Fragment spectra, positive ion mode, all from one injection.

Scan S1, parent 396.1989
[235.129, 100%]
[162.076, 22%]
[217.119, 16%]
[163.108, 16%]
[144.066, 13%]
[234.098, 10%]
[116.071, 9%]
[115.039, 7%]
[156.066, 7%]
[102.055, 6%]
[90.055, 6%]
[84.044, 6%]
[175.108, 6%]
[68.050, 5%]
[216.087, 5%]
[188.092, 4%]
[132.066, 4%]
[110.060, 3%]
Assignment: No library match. Formula candidates: C15H30N3O9+ (100% of fragment height). Fragments with one fitting formula: 163.108 C6H15N2O3+, 162.076 C6H12NO4+, 144.066 C6H10NO3+. Retention time: 0.7 min.

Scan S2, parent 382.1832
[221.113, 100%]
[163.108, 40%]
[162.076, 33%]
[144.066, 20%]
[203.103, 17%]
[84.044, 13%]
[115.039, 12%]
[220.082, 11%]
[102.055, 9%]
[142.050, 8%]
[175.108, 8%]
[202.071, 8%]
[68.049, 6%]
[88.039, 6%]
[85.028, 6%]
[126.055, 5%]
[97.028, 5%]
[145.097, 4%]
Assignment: Ion formula probably C14H28N3O9+. Retention time: 0.7 min.

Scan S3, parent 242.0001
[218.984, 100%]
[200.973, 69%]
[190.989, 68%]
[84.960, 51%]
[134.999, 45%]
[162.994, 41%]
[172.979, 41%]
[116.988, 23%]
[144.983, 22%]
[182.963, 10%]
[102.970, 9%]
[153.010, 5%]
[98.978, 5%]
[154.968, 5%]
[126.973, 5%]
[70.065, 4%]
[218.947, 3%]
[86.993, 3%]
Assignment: Ion formula probably C13H5ClNO2+. Another ion of the same compound would help confirm this. Retention time: 0.7 min.

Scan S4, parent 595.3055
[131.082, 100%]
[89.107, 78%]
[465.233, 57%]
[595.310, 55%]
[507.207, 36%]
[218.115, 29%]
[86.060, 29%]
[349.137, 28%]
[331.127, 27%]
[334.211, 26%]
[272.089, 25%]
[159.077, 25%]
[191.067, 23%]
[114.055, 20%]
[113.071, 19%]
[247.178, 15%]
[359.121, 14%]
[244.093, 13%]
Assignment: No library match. No formula scored well. Fragments with one fitting formula: 131.082 C5H11N2O2+, 89.107 C4H13N2+, 86.060 C4H8NO+. Retention time: 0.7 min.

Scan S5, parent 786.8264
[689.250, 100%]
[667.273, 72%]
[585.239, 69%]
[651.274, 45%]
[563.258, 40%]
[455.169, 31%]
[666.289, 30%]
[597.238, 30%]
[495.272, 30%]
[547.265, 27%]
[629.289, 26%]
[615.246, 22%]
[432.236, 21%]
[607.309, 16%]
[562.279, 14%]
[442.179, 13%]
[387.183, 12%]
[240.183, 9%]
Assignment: Probably not a sample metabolite as such: salt cluster ion, C11H7O18F6Na9K+. A better scan would help confirm this. Retention time: 0.8 min.

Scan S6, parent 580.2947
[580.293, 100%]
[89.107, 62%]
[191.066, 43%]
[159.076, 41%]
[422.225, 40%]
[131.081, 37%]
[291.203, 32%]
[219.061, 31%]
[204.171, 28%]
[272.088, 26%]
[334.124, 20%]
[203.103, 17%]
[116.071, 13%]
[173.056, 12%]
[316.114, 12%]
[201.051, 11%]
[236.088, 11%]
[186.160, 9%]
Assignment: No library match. No formula scored well. Fragments with one fitting formula: 159.076 C6H11N2O3+, 131.081 C5H11N2O2+, 89.107 C4H13N2+. Retention time: 0.8 min.

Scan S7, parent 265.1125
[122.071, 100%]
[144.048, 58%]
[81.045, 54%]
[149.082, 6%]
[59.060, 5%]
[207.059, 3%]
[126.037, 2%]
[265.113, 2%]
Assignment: Composition C12H17N4OS+; not identified further. Likely class: Diazines. A better scan would help confirm this. Retention time: 0.8 min.

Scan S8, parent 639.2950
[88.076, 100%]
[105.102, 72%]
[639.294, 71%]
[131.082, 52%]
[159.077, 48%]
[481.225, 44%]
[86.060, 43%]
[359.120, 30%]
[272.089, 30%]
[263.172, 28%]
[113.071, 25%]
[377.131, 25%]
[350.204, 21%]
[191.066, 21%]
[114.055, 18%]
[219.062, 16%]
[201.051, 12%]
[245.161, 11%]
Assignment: [M+H]+ of C23H42N8O13; a weak lead is NCCCCNC(=O)C(CCCN(O)C=O)NC(=O)C(CO)NC(=O)C(NC(=O)C(CCCN(O)O)NC=O)C(O)C(=O)O or something close to it. Retention time: 0.8 min.

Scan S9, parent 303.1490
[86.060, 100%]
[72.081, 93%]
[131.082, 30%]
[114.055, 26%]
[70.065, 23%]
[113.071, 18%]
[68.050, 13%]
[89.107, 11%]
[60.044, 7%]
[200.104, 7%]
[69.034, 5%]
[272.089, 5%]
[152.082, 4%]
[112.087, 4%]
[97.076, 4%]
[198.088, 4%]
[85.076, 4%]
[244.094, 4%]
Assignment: Ion formula probably C12H23N4O3S+. Retention time: 0.8 min.

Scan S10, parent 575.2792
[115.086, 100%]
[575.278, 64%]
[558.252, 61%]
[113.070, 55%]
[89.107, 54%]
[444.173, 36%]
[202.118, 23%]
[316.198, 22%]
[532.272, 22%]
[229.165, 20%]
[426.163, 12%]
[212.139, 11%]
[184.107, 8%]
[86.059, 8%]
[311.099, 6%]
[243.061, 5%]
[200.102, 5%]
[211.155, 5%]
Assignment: Ion formula probably C22H39N8O10+. Another ion of the same compound would help confirm this. Retention time: 0.9 min.

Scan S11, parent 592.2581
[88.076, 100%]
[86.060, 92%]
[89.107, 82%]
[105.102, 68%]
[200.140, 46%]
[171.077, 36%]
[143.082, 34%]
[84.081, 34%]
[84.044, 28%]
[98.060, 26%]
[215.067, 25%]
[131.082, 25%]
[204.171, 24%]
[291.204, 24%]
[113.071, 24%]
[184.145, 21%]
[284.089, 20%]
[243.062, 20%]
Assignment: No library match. Formula candidates: C21H42N3O16+ (100% of fragment height). Fragments with one fitting formula: 89.107 C4H13N2+, 88.076 C4H10NO+, 86.060 C4H8NO+. Retention time: 0.9 min.

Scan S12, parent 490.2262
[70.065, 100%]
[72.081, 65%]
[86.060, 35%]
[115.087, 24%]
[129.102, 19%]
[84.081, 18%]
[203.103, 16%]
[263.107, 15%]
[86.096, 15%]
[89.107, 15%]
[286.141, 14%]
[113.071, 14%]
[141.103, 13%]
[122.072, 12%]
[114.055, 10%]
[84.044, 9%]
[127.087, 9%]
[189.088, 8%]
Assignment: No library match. Formula candidates: C18H32N7O9+ (100% of fragment height). Fragments with one fitting formula: 86.060 C4H8NO+, 72.081 C4H10N+, 70.065 C4H8N+. Retention time: 0.9 min.

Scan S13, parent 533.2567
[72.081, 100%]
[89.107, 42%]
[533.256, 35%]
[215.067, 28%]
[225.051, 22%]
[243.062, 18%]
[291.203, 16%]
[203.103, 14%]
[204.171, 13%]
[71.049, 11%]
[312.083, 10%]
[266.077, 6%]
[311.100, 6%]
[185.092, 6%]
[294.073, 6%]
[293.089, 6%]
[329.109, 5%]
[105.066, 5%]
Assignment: [M+H]+ of C21H36N6O10; a weak lead is CC(N)C(=O)NC(CCC(=O)NC(CCCC(N)C(=O)O)C(=O)NC(C)C(=O)NC(C)C(=O)O)C(=O)O or something close to it. Likely class: Carboxylic acids and derivatives. A better scan would help confirm this. Retention time: 0.9 min.
Structure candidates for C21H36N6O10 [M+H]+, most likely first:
CC(N)C(=O)NC(CCC(=O)NC(CCCC(N)C(=O)O)C(=O)NC(C)C(=O)NC(C)C(=O)O)C(=O)O, p=0.53
not listed, p=0.47

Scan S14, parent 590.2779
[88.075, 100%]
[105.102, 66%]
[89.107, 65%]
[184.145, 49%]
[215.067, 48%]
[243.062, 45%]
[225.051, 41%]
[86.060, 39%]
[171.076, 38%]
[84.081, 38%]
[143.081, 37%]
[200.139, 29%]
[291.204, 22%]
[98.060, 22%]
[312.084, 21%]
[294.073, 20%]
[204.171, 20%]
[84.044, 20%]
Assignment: Ion formula probably C23H40N7O11+. Another ion of the same compound would help confirm this. Retention time: 0.9 min.

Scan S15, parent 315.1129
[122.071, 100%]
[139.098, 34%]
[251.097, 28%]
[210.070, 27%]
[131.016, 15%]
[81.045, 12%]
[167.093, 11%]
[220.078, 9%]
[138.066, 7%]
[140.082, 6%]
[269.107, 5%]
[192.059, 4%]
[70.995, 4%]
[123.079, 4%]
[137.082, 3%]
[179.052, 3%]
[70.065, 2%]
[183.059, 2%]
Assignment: Ion formula probably C12H19N4O4S+. Retention time: 0.9 min.
Structure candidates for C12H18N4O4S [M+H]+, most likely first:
CC(=C(CCO)S(=O)O)N(C=O)Cc1cnc(C)nc1N, p=0.12
not listed, p=0.88

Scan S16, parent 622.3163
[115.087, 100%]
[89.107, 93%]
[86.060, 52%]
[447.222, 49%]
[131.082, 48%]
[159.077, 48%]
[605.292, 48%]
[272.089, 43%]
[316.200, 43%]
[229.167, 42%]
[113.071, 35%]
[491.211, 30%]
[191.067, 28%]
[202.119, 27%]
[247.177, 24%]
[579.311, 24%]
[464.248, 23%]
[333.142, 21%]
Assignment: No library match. Formula candidates: C31H48N3O8S+ (94% of fragment height); C23H44N9O11+ (94% of fragment height). Precursor loses HNCO to 579.311. Fragments with one fitting formula: 115.087 C5H11N2O+, 89.107 C4H13N2+, 86.060 C4H8NO+. Retention time: 0.9 min.

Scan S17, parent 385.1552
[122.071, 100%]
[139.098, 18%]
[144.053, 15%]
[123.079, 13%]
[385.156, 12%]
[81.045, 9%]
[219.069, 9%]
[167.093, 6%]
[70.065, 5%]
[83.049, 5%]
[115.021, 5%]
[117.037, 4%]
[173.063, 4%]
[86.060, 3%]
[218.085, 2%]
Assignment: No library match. Formula candidates: C16H25N4O5S+ (98% of fragment height). Fragments with one fitting formula: 139.098 C6H11N4+, 122.071 C6H8N3+, 81.045 C4H5N2+. Retention time: 0.9 min.

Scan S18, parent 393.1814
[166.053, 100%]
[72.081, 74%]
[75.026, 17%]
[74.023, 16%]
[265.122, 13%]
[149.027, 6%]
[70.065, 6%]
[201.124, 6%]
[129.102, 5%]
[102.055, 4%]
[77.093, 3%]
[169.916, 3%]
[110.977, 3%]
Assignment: Ion formula probably C15H29N4O6S+. Retention time: 0.9 min.

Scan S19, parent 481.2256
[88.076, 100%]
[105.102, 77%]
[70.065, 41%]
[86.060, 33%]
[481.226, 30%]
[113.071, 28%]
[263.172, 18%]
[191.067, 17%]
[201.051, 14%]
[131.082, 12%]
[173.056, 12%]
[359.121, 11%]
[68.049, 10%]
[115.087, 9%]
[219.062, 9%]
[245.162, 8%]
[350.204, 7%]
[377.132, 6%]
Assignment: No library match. No formula scored well. Fragments with one fitting formula: 105.102 C4H13N2O+, 88.076 C4H10NO+, 70.065 C4H8N+. Retention time: 0.9 min.

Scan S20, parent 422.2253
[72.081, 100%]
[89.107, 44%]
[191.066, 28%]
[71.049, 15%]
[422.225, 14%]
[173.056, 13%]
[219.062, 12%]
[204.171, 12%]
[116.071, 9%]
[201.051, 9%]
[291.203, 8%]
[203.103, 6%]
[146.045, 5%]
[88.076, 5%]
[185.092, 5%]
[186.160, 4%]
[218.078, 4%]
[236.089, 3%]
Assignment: Ion C16H32N5O8+, likely [M+H]+ of C16H31N5O8; structure open. Retention time: 1.0 min.

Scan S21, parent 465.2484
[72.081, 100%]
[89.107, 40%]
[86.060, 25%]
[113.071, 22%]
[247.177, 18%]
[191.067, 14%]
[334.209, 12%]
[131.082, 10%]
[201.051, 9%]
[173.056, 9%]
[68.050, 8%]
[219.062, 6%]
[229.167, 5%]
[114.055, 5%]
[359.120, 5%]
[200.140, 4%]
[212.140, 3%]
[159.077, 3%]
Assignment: Ion formula probably C21H33N6O6+. Another ion of the same compound would help confirm this. Retention time: 1.0 min.

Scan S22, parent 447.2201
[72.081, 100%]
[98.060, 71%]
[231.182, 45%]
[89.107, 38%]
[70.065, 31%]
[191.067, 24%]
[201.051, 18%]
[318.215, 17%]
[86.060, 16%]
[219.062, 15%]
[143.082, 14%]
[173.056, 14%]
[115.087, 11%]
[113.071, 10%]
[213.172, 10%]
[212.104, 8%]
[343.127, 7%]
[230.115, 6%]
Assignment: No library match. Formula candidates: C17H31N6O8+ (100% of fragment height). Fragments with one fitting formula: 98.060 C5H8NO+, 89.107 C4H13N2+, 72.081 C4H10N+. Retention time: 1.0 min.

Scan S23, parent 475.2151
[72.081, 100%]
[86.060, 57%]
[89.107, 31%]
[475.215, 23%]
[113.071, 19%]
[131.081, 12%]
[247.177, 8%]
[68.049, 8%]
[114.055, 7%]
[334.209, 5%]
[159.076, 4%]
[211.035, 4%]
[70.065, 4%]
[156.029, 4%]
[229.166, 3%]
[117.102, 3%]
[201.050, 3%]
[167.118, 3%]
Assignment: Ion formula probably C18H31N6O9+. Retention time: 1.0 min.

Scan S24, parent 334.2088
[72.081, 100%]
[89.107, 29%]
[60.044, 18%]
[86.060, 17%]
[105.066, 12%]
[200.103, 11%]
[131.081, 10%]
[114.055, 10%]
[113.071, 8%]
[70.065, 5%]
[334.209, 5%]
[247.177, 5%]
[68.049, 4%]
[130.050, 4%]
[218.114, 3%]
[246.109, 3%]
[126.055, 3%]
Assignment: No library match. No formula scored well. Fragments with one fitting formula: 89.107 C4H13N2+, 72.081 C4H10N+, 60.044 C2H6NO+. Retention time: 1.0 min.

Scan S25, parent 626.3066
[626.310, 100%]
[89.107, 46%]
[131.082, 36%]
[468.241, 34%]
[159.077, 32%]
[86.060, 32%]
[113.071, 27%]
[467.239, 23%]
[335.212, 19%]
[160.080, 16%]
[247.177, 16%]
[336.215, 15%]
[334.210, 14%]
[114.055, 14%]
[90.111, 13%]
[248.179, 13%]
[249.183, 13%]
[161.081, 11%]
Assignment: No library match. No formula scored well. Fragments with one fitting formula: 159.077 C6H11N2O3+, 131.082 C5H11N2O2+, 89.107 C4H13N2+. Retention time: 1.0 min.

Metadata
Organism or sample type: Burkholderia
Instrument: Orbitrap ID-X
Preparation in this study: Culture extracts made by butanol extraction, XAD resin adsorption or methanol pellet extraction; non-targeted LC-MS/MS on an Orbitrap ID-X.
Run details: medium: M9; method: Orbitrap ID-X LC-MS/MS; extract: XAD resin
Title: Non-targeted LC-MS/MS of culture extract of heterologous lasso peptide production strains
